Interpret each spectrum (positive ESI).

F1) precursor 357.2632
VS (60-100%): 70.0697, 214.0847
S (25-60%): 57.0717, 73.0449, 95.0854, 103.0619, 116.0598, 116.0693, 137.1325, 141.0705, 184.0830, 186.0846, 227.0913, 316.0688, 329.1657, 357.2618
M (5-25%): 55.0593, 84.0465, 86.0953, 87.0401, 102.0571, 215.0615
Low-mass fragments fit 141.0705 C11H9+, 137.1325 C10H17+, 95.0854 C7H11+. Retention time: 14.8 min.

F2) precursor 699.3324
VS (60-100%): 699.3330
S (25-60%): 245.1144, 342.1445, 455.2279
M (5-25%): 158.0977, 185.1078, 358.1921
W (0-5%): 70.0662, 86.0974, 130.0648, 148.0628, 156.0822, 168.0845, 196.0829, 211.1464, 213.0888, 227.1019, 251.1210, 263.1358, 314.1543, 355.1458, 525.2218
Low-mass fragments fit 158.0977 C11H12N+, 130.0648 C9H8N+, 86.0974 C5H12N+, 70.0662 C4H8N+. Retention time: 14.6 min.

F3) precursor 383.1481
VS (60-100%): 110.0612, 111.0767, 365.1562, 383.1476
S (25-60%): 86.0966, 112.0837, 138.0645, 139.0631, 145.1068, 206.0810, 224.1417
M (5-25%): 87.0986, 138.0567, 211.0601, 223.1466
Low-mass fragments fit 110.0612 C6H8NO+, 86.0966 C5H12N+. Commonly read as 86.0966 (leucine or isoleucine immonium), though other structures fit. Retention time: 14.9 min.

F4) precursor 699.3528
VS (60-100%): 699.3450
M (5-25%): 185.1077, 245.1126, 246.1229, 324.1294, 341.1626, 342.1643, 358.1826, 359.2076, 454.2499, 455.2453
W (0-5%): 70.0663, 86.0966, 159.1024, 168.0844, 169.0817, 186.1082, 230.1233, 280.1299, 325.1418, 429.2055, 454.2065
Low-mass fragments fit 159.1024 C8H15O3+, 86.0966 C5H12N+, 70.0663 C4H8N+. Retention time: 14.4 min.

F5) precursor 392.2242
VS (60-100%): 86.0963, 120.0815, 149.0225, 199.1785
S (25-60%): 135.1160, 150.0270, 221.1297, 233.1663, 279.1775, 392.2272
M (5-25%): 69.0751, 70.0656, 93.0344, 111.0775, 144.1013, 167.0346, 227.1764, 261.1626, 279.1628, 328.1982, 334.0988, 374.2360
Low-mass fragments fit 120.0815 C8H10N+, 93.0344 C6H5O+, 86.0963 C5H12N+, 70.0656 C4H8N+. Commonly read as 120.0815 (phenylalanine immonium), 86.0963 (leucine or isoleucine immonium), though other structures fit. Retention time: 14.2 min.

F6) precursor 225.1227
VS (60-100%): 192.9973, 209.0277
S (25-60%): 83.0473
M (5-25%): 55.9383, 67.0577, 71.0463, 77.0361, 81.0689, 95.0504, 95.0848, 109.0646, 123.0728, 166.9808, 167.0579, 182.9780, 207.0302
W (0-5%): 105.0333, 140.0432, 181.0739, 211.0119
Tentative composition C11H17N2O3+. May be an in-source fragment. Some main peaks are unassigned, so the spectrum may be mixed. Retention time: 14.4 min.

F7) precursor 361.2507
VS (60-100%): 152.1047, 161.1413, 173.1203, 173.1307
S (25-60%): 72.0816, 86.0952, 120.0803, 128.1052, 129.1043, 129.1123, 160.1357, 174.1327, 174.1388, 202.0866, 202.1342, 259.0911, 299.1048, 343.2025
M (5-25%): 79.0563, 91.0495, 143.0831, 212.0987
Tentative composition C17H34N3O5+. What was isolated is the M+1 isotope of that ion. Retention time: 14.3 min.

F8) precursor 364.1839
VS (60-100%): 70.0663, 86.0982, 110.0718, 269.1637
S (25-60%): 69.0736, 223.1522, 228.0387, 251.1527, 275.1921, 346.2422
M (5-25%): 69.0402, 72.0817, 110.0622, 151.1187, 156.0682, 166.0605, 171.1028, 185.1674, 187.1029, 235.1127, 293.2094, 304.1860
Low-mass fragments fit 72.0817 C4H10N+, 70.0663 C4H8N+. Commonly read as 70.0663 (proline immonium), though other structures fit. Retention time: 14.2 min.

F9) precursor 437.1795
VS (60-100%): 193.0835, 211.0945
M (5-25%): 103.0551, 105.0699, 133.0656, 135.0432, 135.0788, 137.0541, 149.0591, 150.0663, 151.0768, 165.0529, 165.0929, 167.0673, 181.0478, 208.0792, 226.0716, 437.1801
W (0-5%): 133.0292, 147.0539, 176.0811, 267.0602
Low-mass fragments fit 105.0699 C8H9+, 103.0551 C8H7+. Retention time: 14.5 min.

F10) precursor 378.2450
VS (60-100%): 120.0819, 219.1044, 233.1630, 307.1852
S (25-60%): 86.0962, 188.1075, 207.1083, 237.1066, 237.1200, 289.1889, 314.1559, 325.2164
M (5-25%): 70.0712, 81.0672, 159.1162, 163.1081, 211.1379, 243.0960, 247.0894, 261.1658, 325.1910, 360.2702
Low-mass fragments fit 120.0819 C8H10N+, 86.0962 C5H12N+. Commonly read as 120.0819 (phenylalanine immonium), 86.0962 (leucine or isoleucine immonium), though other structures fit. Retention time: 14.7 min.

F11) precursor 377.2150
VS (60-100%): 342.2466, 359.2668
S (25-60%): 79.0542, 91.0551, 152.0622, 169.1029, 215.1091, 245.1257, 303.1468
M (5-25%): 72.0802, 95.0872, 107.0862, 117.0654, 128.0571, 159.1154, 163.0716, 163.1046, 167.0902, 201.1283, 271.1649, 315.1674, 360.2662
Low-mass fragments fit 117.0654 C4H9N2O2+, 107.0862 C8H11+, 91.0551 C7H7+, 79.0542 C6H7+, 72.0802 C4H10N+. Commonly read as 91.0551 (benzyl or tropylium), though other structures fit. Retention time: 14.6 min.

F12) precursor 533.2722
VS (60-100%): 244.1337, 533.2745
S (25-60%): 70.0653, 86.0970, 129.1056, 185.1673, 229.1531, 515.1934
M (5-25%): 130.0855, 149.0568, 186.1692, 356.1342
Low-mass fragments fit 86.0970 C5H12N+, 70.0653 C4H8N+. Commonly read as 86.0970 (leucine or isoleucine immonium), 70.0653 (proline immonium), though other structures fit. Retention time: 14.3 min.

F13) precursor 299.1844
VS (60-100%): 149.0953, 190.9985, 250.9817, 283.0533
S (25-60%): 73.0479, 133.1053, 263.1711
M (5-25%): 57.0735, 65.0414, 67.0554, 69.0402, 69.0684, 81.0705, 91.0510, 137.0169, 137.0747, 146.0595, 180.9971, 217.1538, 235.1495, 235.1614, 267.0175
Low-mass fragments fit 81.0705 C6H9+, 67.0554 C5H7+. Retention time: 14.5 min.

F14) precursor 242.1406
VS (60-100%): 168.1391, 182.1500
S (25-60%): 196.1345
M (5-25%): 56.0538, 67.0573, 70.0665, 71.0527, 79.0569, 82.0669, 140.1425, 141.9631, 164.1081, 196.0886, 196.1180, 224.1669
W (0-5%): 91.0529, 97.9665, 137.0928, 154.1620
Low-mass fragments fit 168.1391 C10H18NO+, 164.1081 C10H14NO+, 140.1425 C9H18N+. Retention time: 14.5 min.

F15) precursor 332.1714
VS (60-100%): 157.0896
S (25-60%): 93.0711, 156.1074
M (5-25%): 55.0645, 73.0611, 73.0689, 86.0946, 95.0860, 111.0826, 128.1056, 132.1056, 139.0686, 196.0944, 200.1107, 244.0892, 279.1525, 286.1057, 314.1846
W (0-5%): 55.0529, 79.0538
Low-mass fragments fit 95.0860 C7H11+, 93.0711 C7H9+. Retention time: 14.5 min.

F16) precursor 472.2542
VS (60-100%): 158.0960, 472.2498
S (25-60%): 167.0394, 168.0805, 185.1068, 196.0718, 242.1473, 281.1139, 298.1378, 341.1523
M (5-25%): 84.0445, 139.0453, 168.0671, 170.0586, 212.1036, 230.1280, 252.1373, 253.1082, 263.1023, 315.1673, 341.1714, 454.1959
Low-mass fragments fit 158.0960 C11H12N+, 84.0445 C4H6NO+. Commonly read as 84.0445 (glutamate or glutamine fragment), though other structures fit. Retention time: 14.8 min.

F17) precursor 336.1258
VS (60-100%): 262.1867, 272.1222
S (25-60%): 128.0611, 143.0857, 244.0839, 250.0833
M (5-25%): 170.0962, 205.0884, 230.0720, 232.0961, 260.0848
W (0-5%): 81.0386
Low-mass fragments fit 170.0962 C12H12N+, 143.0857 C11H11+. Retention time: 14.6 min.

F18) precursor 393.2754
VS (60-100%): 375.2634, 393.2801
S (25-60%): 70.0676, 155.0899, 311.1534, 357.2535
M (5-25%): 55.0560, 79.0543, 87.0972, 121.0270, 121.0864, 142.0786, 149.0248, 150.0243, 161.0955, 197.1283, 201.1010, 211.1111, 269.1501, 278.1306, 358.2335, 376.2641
Low-mass fragments fit 121.0864 C5H13O3+, 79.0543 C6H7+. Retention time: 14.6 min.

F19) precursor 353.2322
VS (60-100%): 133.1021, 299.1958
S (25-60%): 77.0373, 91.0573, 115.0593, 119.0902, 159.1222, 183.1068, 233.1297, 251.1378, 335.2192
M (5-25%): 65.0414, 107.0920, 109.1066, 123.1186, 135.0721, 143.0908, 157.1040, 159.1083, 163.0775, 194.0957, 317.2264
Tentative composition C20H33O5+. Retention time: 14.4 min.

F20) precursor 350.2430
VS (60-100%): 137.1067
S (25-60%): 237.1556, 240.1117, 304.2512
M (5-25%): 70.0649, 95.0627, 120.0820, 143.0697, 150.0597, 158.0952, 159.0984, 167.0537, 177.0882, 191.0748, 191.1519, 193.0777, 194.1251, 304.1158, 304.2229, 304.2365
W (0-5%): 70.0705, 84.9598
Low-mass fragments fit 120.0820 C8H10N+, 70.0649 C4H8N+. Commonly read as 120.0820 (phenylalanine immonium), though other structures fit. Retention time: 14.2 min.

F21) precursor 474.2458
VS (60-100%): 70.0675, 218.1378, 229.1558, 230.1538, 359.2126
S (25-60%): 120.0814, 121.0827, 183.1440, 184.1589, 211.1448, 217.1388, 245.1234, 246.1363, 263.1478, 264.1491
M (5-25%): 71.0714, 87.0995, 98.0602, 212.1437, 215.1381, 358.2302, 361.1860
Low-mass fragments fit 120.0814 C8H10N+. Commonly read as 120.0814 (phenylalanine immonium), though other structures fit. Retention time: 14.3 min.

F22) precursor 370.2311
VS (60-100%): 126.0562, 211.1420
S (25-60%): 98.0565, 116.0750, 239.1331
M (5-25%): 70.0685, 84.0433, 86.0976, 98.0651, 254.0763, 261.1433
Tentative composition C18H32N3O5+. This scan alone may not settle the call. Retention time: 14.5 min.

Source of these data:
Source given for the study: vinegar
Instrument: Agilent 5977B,  TripleTOF5600
Material: commercial vinegar
Data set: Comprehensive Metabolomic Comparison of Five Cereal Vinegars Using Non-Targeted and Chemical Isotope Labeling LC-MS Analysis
